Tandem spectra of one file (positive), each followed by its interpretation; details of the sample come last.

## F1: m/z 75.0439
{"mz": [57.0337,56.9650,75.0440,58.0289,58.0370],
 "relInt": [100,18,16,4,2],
 "ion": ["C3H5O+ loss of H2O","","C3H7O2+ (precursor)","",""]}
Result: Likely formula C3H6O2 ([M+H]+, ion C3H7O2+). Confidence 0.98. RT 89 s.
Ranked candidates: propionate, CCC(=O)O as [M+H]+, p=0.21; Reuterin, O=CCCO as [M+H]+, p=0.13; Hydroxyacetone, CC(=O)CO as [M+H]+, p=0.11; Glycerol, OCC(O)CO as [M+H-H2O]+, p=0.05; something else, p=0.50

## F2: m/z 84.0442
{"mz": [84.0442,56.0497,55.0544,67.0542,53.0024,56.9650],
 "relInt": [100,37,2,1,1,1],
 "ion": ["C4H6NO+ (precursor)","C3H6N+ loss of CO","","","",""]}
Result: Likely formula C4H5NO ([M+H]+, ion C4H6NO+). Confidence 0.80. RT 91 s.

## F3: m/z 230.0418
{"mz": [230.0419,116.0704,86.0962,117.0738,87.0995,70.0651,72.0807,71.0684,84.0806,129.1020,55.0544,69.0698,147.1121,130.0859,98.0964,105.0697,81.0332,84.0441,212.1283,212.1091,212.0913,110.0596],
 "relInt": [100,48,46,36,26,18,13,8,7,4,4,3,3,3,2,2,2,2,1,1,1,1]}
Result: The ion is C10H9NNaO4+. This ion alone may not settle the call. Some main peaks are unassigned, so the spectrum may be mixed. RT 93 s.

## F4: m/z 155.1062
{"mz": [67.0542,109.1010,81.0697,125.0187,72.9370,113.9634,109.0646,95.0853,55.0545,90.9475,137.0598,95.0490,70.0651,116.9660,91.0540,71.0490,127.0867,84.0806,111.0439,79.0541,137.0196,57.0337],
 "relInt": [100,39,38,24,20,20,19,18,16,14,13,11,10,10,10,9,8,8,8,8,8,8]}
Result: Losses from the precursor: CH2O2 to 109.1010, C2H6O to 109.0646, C2H4O2 to 95.0853. Small ions: 127.0867 C6H11N2O+, 111.0439 C6H7O2+, 109.1010 C8H13+, 109.0646 C7H9O+, 95.0853 C7H11+, 95.0490 C6H7O+, 84.0806 C5H10N+, 81.0697 C6H9+, 79.0541 C6H7+, 71.0490 C4H7O+, 67.0542 C5H7+, 57.0337 C3H5O+, 55.0545 C4H7+. No formula scored well. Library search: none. RT 93 s.

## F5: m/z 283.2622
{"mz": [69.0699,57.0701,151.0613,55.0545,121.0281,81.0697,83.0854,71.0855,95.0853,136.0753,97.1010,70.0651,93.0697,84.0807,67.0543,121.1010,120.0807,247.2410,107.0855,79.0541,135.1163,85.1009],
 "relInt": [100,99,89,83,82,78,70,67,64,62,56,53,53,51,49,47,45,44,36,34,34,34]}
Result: Losses from the precursor: 2 H2O to 247.2410. Small ions: 97.1010 C7H13+, 95.0853 C7H11+, 85.1009 C6H13+, 83.0854 C6H11+, 81.0697 C6H9+, 79.0541 C6H7+, 71.0855 C5H11+, 70.0651 C4H8N+, 69.0699 C5H9+, 67.0543 C5H7+, 57.0701 C4H9+, 55.0545 C4H7+. Often a marker: 70.0651 (proline immonium); isomers are possible. No formula scored well. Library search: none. RT 95 s.

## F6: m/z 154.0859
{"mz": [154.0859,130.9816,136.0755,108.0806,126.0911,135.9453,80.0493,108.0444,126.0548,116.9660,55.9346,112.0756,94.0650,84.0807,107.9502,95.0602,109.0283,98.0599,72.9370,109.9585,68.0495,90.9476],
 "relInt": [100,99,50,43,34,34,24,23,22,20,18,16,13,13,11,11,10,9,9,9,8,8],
 "ion": ["C8H12NO2+ (precursor)","","C8H10NO+ loss of H2O","C7H10N+ loss of CH2O2","C7H12NO+ loss of CO","","C5H6N+ loss of C3H6O2","C6H6NO+ loss of C2H6O","C6H8NO2+ loss of C2H4","","","C6H10NO+ loss of C2H2O","C6H8N+ loss of C2H4O2","C5H10N+ loss of C3H2O2","","","C6H5O2+ loss of C2H7N","C5H8NO+ loss of C3H4O","","","C4H6N+ loss of C4H6O2",""]}
Result: The ion is C8H12NO2+. Confidence 0.99. RT 95 s.
Ranked candidates for C8H13NO3 [M+H-H2O]+: 4-oxo-4-pyrrolidin-2-ylbutanoic acid, O=C(O)CCC(=O)C1CCCN1, p=0.10; something else, p=0.90

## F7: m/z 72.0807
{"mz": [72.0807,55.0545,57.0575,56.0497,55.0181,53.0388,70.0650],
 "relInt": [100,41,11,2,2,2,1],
 "ion": ["C4H10N+ (precursor)","C4H7+ loss of NH3","","C3H6N+ loss of CH4","","",""]}
Result: The ion is C4H10N+. Confidence 1.00. RT 96 s.

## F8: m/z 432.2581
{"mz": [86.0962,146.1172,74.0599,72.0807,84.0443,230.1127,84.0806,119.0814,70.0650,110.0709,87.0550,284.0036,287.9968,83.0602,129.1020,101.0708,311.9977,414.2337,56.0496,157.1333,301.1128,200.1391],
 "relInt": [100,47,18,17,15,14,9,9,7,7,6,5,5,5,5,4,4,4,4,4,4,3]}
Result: Best ion formula, uncertain: C21H38NO8+. The call may need more than this one scan. Confidence 0.53. RT 96 s.

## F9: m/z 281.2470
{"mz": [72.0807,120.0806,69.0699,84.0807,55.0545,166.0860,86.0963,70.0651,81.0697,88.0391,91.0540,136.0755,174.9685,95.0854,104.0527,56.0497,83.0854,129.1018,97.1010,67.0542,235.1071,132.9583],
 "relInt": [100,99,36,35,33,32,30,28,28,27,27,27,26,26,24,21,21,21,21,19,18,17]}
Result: Small ions: 97.1010 C7H13+, 95.0854 C7H11+, 83.0854 C6H11+, 81.0697 C6H9+, 72.0807 C4H10N+, 70.0651 C4H8N+, 69.0699 C5H9+, 67.0542 C5H7+, 56.0497 C3H6N+, 55.0545 C4H7+. Often a marker: 70.0651 (proline immonium); isomers are possible. No formula scored well. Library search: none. RT 99 s.

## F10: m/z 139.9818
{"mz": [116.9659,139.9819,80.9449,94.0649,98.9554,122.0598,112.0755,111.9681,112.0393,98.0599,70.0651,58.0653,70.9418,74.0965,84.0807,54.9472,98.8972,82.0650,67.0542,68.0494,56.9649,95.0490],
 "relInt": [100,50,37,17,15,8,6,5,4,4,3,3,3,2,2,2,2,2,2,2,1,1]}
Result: Reads as inorganic or metal-containing ion. Confidence 0.80. RT 99 s.

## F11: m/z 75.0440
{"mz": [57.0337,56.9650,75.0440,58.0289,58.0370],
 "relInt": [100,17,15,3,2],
 "ion": ["C3H5O+ loss of H2O","","C3H7O2+ (precursor)","",""]}
Result: Likely formula C3H6O2 ([M+H]+, ion C3H7O2+). Confidence 0.98. RT 100 s.
Ranked candidates: propionate, CCC(=O)O as [M+H]+, p=0.21; Reuterin, O=CCCO as [M+H]+, p=0.13; Hydroxyacetone, CC(=O)CO as [M+H]+, p=0.11; Glycerol, OCC(O)CO as [M+H-H2O]+, p=0.05; something else, p=0.50

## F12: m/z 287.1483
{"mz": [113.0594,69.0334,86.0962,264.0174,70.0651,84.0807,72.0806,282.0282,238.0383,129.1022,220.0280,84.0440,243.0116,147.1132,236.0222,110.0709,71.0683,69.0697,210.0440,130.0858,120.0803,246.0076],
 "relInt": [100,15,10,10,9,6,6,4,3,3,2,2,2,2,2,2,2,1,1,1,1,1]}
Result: Small ions: 113.0594 C6H9O2+, 86.0962 C5H12N+, 84.0807 C5H10N+, 72.0806 C4H10N+, 70.0651 C4H8N+, 69.0334 C4H5O+. No formula scored well. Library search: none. RT 101 s.

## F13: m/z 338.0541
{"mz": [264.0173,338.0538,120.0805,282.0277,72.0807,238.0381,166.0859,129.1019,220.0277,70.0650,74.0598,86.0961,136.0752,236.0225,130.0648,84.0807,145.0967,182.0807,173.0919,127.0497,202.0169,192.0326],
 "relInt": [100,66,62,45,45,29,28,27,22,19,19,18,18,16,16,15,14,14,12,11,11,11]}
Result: Small ions: 166.0859 C9H12NO2+, 136.0752 C8H10NO+, 130.0648 C9H8N+, 129.1019 C6H13N2O+, 127.0497 C5H7N2O2+, 120.0805 C8H10N+, 86.0961 C5H12N+, 84.0807 C5H10N+, 74.0598 C3H8NO+, 72.0807 C4H10N+, 70.0650 C4H8N+. Often a marker: 136.0752 (tyrosine immonium), 130.0648 (indole methylene), 120.0805 (phenylalanine immonium); isomers are possible. No formula scored well. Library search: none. RT 102 s.

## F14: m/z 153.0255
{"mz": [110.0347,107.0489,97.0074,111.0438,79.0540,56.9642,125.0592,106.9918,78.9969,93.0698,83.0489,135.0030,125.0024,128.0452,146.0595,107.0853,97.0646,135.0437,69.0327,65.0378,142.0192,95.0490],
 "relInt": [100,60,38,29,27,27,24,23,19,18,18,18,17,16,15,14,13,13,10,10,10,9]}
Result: Small ions: 107.0489 C7H7O+, 79.0540 C6H7+. No formula scored well. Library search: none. RT 106 s.

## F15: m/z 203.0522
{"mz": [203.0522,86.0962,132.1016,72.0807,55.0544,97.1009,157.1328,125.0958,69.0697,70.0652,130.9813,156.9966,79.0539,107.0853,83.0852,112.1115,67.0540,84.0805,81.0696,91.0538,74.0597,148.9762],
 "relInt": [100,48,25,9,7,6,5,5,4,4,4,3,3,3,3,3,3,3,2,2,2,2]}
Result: Small ions: 91.0538 C7H7+, 79.0539 C6H7+. No formula scored well. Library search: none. RT 108 s.

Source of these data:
Organism: Mus musculus
Acquired on: Q Exactive
Preparation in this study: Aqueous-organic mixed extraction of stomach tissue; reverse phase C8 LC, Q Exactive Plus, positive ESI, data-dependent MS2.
Material: stomach tissue
Method: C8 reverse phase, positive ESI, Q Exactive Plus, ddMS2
Project: Mice GIMap Stomach Positive
